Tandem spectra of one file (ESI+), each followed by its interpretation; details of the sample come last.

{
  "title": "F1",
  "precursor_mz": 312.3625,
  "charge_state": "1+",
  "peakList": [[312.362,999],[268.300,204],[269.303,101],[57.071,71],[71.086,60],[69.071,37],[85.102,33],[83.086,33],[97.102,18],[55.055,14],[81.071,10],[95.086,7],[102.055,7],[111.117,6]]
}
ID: Ion formula C21H46N+; adduct and structure open. RT = 6.8 min

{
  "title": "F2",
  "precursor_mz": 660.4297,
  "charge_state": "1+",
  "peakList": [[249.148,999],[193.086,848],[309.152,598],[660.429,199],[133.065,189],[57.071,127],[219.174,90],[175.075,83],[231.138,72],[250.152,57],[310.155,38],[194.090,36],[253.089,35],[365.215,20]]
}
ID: Ion formula C38H62NO6S+; adduct and structure open. Likely class: Benzene and substituted derivatives. RT = 6.0 min.
Peaks:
- 660.429: C38H62NO6S+ precursor
- 309.152: C23H19N+•
- 193.086: C11H13O3+
- 175.075: C11H11O2+
- 133.065: C9H9O+
- 57.071: C4H9+

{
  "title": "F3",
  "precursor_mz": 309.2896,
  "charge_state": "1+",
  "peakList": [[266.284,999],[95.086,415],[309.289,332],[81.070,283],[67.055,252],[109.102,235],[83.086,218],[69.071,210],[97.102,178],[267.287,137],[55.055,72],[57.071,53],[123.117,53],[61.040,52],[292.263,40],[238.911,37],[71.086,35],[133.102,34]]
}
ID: Ion formula C19H37N2O+; adduct and structure open. Likely class: Carboximidic acids and derivatives. RT = 5.1 min.
Peaks:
- 309.289: C19H37N2O+ precursor
- 123.117: C9H15+
- 109.102: C8H13+
- 97.102: C7H13+
- 95.086: C7H11+
- 83.086: C6H11+
- 81.070: C6H9+
- 69.071: C5H9+
- 67.055: C5H7+
- 57.071: C4H9+
- 55.055: C4H7+

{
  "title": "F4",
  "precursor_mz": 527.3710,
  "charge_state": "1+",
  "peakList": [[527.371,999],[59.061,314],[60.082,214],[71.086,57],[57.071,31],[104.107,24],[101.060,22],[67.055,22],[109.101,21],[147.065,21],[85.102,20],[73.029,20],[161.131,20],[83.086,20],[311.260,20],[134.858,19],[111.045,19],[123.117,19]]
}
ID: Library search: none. Formula: undetermined. Fragments with one fitting formula: 111.045 C6H7O2+, 104.107 C5H14NO+, 101.060 C5H9O2+, 85.102 C6H13+, 83.086 C6H11+, 67.055 C5H7+. RT = 6.2 min

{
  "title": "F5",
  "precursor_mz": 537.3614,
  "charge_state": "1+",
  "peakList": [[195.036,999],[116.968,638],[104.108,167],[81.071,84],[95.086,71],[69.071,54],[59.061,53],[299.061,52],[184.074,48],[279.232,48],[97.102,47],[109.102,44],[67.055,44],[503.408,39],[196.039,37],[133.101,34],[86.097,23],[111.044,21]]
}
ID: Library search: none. Formula: undetermined. Fragments with one fitting formula: 104.108 C5H14NO+, 95.086 C7H11+, 69.071 C5H9+. Possible markers: 104.108 (choline). RT = 7.1 min

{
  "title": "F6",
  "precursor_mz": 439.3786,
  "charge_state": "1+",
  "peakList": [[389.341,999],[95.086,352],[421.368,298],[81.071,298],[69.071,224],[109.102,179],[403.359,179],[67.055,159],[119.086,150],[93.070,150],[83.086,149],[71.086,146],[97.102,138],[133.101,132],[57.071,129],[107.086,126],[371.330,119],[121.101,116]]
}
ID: Likely formula C27H50O4 ([M+H]+, ion C27H51O4+). RT = 5.8 min.
Peaks:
- 403.359: C27H47O2+ loss of 2 H2O
- 133.101: C10H13+
- 121.101: C9H13+
- 119.086: C9H11+
- 109.102: C8H13+
- 107.086: C8H11+
- 97.102: C7H13+
- 95.086: C7H11+
- 93.070: C7H9+
- 83.086: C6H11+
- 81.071: C6H9+
- 71.086: C5H11+
- 69.071: C5H9+
- 67.055: C5H7+
- 57.071: C4H9+

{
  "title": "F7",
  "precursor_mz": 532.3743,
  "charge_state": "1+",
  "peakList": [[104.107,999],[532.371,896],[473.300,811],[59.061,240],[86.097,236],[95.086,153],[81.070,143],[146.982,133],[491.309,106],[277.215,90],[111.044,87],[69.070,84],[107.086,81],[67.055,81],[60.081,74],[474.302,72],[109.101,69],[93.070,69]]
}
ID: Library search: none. Formula: undetermined. Fragments with one fitting formula: 109.101 C8H13+, 107.086 C8H11+, 104.107 C5H14NO+, 95.086 C7H11+, 93.070 C7H9+, 86.097 C5H12N+, 81.070 C6H9+, 69.070 C5H9+, 67.055 C5H7+, 60.081 C3H10N+. Possible markers: 104.107 (choline), 86.097 (leucine or isoleucine immonium). RT = 5.8 min

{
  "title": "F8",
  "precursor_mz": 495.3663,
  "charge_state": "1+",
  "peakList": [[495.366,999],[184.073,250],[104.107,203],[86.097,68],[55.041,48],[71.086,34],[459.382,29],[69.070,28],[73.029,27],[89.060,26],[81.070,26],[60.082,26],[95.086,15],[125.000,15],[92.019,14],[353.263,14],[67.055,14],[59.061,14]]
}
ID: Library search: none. Formula: undetermined. Fragments with one fitting formula: 104.107 C5H14NO+, 95.086 C7H11+, 89.060 C4H9O2+, 86.097 C5H12N+, 81.070 C6H9+, 73.029 C3H5O2+, 71.086 C5H11+, 69.070 C5H9+, 67.055 C5H7+, 59.061 C2H7N2+. Possible markers: 104.107 (choline). RT = 5.4 min

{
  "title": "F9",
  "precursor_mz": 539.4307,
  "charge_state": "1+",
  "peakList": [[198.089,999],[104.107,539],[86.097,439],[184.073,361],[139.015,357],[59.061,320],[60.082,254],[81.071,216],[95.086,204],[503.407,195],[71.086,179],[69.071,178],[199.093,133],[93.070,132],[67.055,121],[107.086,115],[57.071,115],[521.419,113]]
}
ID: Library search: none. Formula: undetermined. Fragments with one fitting formula: 107.086 C8H11+, 104.107 C5H14NO+, 95.086 C7H11+, 93.070 C7H9+, 86.097 C5H12N+, 71.086 C5H11+, 69.071 C5H9+. Possible markers: 104.107 (choline). RT = 5.1 min

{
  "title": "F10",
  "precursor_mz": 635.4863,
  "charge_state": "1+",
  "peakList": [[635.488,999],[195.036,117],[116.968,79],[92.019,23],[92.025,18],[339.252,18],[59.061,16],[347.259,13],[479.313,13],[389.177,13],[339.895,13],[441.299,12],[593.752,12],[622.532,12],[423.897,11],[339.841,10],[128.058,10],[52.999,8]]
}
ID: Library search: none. Formula: undetermined. Fragments with one fitting formula: 92.025 C4H2N3+, 59.061 C2H7N2+. RT = 5.8 min

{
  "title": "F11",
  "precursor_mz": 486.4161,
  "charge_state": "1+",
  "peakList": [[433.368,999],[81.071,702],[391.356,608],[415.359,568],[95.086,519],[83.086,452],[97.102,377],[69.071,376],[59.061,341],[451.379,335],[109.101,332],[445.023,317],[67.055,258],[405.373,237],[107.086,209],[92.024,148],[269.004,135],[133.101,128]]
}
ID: Likely formula C28H52O5 ([M+NH4]+, ion C28H56NO5+). Likely class: Fatty Acyls. RT = 6.8 min.
Peaks:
- 451.379: C28H51O4+ loss of H2O + NH3
- 415.359: C28H47O2+ loss of H9NO3
- 405.373: C27H49O2+ loss of CH7NO3
- 133.101: C10H13+
- 109.101: C8H13+
- 107.086: C8H11+
- 97.102: C7H13+
- 95.086: C7H11+
- 83.086: C6H11+
- 81.071: C6H9+
- 69.071: C5H9+
- 67.055: C5H7+

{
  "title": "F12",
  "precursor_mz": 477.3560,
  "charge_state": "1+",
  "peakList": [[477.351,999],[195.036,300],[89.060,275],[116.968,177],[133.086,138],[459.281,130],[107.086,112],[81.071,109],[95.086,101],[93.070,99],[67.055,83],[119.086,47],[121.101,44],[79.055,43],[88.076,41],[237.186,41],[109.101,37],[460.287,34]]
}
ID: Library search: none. Formula: undetermined. Fragments with one fitting formula: 133.086 C6H13O3+, 121.101 C9H13+, 119.086 C9H11+, 109.101 C8H13+, 107.086 C8H11+, 95.086 C7H11+, 93.070 C7H9+, 89.060 C4H9O2+, 88.076 C4H10NO+, 81.071 C6H9+, 67.055 C5H7+. Possible markers: 133.086 (polyethylene glycol unit), 89.060 (polyethylene glycol unit). RT = 6.2 min

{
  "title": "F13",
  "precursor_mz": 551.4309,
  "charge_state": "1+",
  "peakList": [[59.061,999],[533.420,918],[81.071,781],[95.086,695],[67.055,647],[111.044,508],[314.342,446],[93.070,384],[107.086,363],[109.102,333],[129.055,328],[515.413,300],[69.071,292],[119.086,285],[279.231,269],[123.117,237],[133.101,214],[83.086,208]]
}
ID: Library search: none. Formula: undetermined. Fragments with one fitting formula: 133.101 C10H13+, 129.055 C6H9O3+, 123.117 C9H15+, 119.086 C9H11+, 111.044 C6H7O2+, 109.102 C8H13+, 107.086 C8H11+, 95.086 C7H11+, 93.070 C7H9+, 83.086 C6H11+, 81.071 C6H9+. RT = 5.7 min

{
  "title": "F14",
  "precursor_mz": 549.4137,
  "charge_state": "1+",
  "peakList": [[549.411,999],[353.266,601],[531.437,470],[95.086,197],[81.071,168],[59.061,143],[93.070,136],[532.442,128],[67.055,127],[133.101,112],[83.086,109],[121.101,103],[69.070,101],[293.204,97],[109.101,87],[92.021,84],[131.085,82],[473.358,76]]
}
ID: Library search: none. Formula: undetermined. Fragments with one fitting formula: 109.101 C8H13+, 95.086 C7H11+, 93.070 C7H9+, 83.086 C6H11+, 81.071 C6H9+, 69.070 C5H9+. RT = 6.8 min

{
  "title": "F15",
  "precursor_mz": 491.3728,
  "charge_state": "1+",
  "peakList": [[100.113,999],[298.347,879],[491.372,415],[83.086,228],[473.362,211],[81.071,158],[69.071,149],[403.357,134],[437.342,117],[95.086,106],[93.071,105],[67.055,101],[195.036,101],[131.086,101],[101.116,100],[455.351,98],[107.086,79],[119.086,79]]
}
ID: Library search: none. Formula: undetermined. Neutral losses: 3 H2O to 437.342. Fragments with one fitting formula: 131.086 C10H11+, 119.086 C9H11+, 107.086 C8H11+, 100.113 C6H14N+, 95.086 C7H11+, 93.071 C7H9+, 83.086 C6H11+, 81.071 C6H9+, 67.055 C5H7+. RT = 5.3 min

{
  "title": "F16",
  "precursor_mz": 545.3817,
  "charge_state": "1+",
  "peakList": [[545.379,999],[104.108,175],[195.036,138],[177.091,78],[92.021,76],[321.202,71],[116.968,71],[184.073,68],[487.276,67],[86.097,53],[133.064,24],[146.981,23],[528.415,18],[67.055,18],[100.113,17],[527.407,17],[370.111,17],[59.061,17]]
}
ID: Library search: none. Formula: undetermined. Fragments with one fitting formula: 104.108 C5H14NO+, 100.113 C6H14N+, 86.097 C5H12N+, 67.055 C5H7+. Possible markers: 104.108 (choline). RT = 5.6 min

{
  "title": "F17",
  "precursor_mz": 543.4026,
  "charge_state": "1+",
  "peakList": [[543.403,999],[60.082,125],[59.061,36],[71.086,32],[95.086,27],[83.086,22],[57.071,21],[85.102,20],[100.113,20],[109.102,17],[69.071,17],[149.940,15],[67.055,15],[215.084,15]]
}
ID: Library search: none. Formula: undetermined. Fragments with one fitting formula: 109.102 C8H13+, 100.113 C6H14N+, 95.086 C7H11+, 85.102 C6H13+, 67.055 C5H7+. RT = 6.1 min

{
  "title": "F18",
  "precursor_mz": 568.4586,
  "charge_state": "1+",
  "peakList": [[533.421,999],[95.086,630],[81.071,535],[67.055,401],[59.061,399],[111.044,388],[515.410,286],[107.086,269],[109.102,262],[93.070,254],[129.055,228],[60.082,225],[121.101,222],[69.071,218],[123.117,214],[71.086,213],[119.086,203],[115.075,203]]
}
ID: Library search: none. Formula candidates: C33H62NO6+, score 0.54. Assuming C33H62NO6+: peaks explained: 533.421 C33H57O5+, 515.410 C33H55O4+, 129.055 C6H9O3+, 123.117 C9H15+, 121.101 C9H13+, 119.086 C9H11+, 115.075 C6H11O2+, 111.044 C6H7O2+, 109.102 C8H13+, 107.086 C8H11+, 95.086 C7H11+, 93.070 C7H9+, 81.071 C6H9+, 71.086 C5H11+, 69.071 C5H9+, 67.055 C5H7+. RT = 5.8 min

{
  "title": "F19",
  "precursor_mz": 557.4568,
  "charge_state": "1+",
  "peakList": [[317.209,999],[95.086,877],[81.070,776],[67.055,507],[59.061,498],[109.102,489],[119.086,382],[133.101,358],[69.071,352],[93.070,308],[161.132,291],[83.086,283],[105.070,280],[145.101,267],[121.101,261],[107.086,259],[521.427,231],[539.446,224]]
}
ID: Ion formula C36H61O4+; adduct and structure open. Likely class: Fatty Acyls. RT = 6.8 min.
Peaks:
- 161.132: C12H17+
- 145.101: C11H13+
- 133.101: C10H13+
- 121.101: C9H13+
- 119.086: C9H11+
- 109.102: C8H13+
- 107.086: C8H11+
- 105.070: C8H9+
- 95.086: C7H11+
- 93.070: C7H9+
- 83.086: C6H11+
- 81.070: C6H9+
- 69.071: C5H9+
- 67.055: C5H7+

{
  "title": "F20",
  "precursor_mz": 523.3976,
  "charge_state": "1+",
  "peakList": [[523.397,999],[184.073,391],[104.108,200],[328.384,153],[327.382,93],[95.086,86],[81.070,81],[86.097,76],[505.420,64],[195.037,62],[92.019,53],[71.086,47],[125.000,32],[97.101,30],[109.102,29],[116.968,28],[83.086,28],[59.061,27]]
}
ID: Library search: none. Formula: undetermined. Fragments with one fitting formula: 109.102 C8H13+, 104.108 C5H14NO+, 97.101 C7H13+, 95.086 C7H11+, 86.097 C5H12N+, 83.086 C6H11+, 81.070 C6H9+, 71.086 C5H11+. Possible markers: 104.108 (choline). RT = 6.6 min

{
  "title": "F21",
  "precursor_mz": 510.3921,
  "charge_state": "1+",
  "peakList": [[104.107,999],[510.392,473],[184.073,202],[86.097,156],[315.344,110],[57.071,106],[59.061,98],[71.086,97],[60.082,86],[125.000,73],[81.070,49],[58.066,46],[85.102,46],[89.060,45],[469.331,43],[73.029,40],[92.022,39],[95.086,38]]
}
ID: A weak lead: LPC O-18:0, C26H56NO6P, [M+H]+. RT = 5.8 min.
Peaks:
- 510.392: C26H57NO6P+ precursor
- 184.073: C5H15NO4P+
- 125.000: C2H6O4P+
- 104.107: C5H14NO+
- 86.097: C5H12N+
- 85.102: C6H13+
- 81.070: C6H9+
- 71.086: C5H11+
- 60.082: C3H10N+
- 58.066: C3H8N+
- 57.071: C4H9+

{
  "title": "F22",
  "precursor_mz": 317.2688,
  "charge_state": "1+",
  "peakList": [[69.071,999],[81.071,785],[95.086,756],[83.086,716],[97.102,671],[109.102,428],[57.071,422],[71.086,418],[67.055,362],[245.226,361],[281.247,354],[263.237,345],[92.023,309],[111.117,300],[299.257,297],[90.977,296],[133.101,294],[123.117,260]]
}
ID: Likely 9,10-Dihydroxystearic acid, CCCCCCCCC(O)C(O)CCCCCCCC(=O)O or a close isomer (C18H36O4, [M+H]+). Likely class: Fatty Acyls. RT = 6.8 min.
Peaks:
- 133.101: C10H13+
- 123.117: C9H15+
- 111.117: C8H15+
- 109.102: C8H13+
- 97.102: C7H13+
- 95.086: C7H11+
- 83.086: C6H11+
- 81.071: C6H9+
- 71.086: C5H11+
- 69.071: C5H9+
- 67.055: C5H7+
- 57.071: C4H9+

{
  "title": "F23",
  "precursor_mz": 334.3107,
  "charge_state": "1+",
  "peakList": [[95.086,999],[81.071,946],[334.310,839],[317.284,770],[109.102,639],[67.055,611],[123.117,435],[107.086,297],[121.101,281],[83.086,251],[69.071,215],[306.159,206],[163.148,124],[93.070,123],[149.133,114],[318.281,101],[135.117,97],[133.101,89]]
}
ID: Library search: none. Formula: undetermined. Fragments with one fitting formula: 149.133 C11H17+, 135.117 C10H15+, 123.117 C9H15+, 121.101 C9H13+, 109.102 C8H13+, 107.086 C8H11+, 95.086 C7H11+, 93.070 C7H9+, 83.086 C6H11+, 81.071 C6H9+, 69.071 C5H9+. RT = 5.9 min

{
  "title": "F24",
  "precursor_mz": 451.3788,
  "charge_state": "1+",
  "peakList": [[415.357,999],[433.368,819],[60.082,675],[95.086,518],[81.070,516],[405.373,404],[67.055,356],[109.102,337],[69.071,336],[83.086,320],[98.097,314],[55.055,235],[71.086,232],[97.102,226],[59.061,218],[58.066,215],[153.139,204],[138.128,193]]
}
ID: Best ion formula, uncertain: C28H51O4+. RT = 6.8 min.
Peaks:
- 433.368: C28H49O3+ loss of H2O
- 405.373: C27H49O2+ loss of CH2O2
- 109.102: C8H13+
- 97.102: C7H13+
- 95.086: C7H11+
- 83.086: C6H11+
- 81.070: C6H9+
- 71.086: C5H11+
- 69.071: C5H9+
- 67.055: C5H7+
- 55.055: C4H7+

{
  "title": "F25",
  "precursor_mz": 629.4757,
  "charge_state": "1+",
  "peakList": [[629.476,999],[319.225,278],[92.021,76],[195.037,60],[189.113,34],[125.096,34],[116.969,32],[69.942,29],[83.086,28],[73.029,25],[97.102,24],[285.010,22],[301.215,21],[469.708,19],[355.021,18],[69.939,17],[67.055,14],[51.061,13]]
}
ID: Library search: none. Formula: undetermined. Fragments with one fitting formula: 125.096 C8H13O+, 97.102 C7H13+, 83.086 C6H11+, 73.029 C3H5O2+. RT = 6.2 min

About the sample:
Source: Homo sapiens
Acquired on: Q-Exactive MS
Study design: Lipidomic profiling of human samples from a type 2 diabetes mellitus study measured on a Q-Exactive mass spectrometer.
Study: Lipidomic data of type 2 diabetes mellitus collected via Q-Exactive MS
Keywords: metabolomics
